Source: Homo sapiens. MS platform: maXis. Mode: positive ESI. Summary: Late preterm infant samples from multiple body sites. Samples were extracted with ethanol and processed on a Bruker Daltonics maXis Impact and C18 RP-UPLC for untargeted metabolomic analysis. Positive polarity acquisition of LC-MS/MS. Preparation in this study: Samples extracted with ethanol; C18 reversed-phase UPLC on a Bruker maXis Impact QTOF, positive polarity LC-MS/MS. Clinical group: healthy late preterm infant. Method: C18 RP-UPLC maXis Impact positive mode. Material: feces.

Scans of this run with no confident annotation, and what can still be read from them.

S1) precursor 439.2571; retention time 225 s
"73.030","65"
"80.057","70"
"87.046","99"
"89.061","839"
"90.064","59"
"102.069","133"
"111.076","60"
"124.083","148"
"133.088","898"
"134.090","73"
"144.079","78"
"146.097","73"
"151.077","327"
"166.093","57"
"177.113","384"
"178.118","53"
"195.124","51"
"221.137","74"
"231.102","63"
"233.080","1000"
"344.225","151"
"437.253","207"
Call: Fragments with one fitting formula: 89.061 C4H9O2+, 87.046 C4H7O2+, 73.030 C3H5O2+. Often a marker: 89.061 (polyethylene glycol unit); isomers are possible.

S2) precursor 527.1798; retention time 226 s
"126.023","366"
"153.056","134" (C8H9O3+)
"181.051","1000" (C9H9O4+)
"182.055","105"
"185.082","229" (C9H13O4+)
"209.134","106" (C16H17+)
"227.145","68" (C16H19O+)
"271.209","74" (C19H27O+)
"293.193","63" (C21H25O+)
"295.207","103"
"297.224","140"
"313.219","150"
"315.215","101"
"323.240","72"
"325.095","66" (C15H17O8+)
"333.225","355"
"351.235","336"
"369.245","151"
"458.239","112"
"476.249","160"
"494.259","99"
"512.271","96"
Call: Tentatively COc1cc(C(=O)OCC2OC(Oc3cc(OC)c(OC)c(OC)c3)C(O)C(O)C2O)cc(OC)c1O or a related isomer (C24H30O13, [M+H]+). (p = 0.51).
Possible structures for C24H30O13 [M+H]+ (probability): COc1cc(OC)c(OC2OC(COC(=O)c3cc(OC)c(O)c(OC)c3)C(O)C(O)C2O)c(OC)c1 (in silico) (0.07); COc1cc(C(=O)OCC2OC(Oc3cc(OC)c(OC)c(OC)c3)C(O)C(O)C2O)cc(OC)c1O (0.04); other (0.89)

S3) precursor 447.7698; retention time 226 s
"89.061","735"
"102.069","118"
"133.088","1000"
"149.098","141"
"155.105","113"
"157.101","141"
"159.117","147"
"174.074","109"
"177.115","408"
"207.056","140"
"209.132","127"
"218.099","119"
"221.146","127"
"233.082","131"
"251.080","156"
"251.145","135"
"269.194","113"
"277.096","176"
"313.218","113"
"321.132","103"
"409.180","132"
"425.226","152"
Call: Fragments with one fitting formula: 89.061 C4H9O2+. Often a marker: 89.061 (polyethylene glycol unit); isomers are possible.
